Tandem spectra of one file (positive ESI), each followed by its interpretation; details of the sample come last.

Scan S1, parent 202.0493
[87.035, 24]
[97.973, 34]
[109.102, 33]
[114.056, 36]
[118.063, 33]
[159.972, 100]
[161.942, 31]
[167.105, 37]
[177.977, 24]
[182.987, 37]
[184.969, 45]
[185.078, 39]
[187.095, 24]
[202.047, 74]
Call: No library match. Formula: undetermined. Low-mass fragments fit 114.056 C5H8NO2+. It comes off at 88 s.

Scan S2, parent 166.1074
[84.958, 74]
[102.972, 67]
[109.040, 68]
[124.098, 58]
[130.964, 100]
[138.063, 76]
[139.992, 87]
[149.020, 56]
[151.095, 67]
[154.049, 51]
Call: Ion formula probably C6H16NO4+. The call may need more than this one scan. Some main peaks are unassigned, so the spectrum may be mixed. It comes off at 119 s.

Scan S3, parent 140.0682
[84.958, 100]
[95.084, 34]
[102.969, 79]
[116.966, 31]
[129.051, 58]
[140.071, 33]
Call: Ion formula probably C5H11NNaO2+. Another ion of the same compound would help confirm this. Some main peaks are unassigned, so the spectrum may be mixed. It comes off at 67 s.

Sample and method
Species: Homo sapiens
Mass spectrometer: maXis
Study design: Skin swabs from healthy volunteers were collected weekly over 9 weeks while beauty product use was stopped, then a set of common products was applied, then normal routines resumed. The study asks how personal care products change skin chemistry and how long their ingredients persist.
Treatment: no beauty products
Material: skin swab, Foot
Method: C18 positive ESI, maXis Q-TOF
Time: week 1.5
Clinical group: healthy
Data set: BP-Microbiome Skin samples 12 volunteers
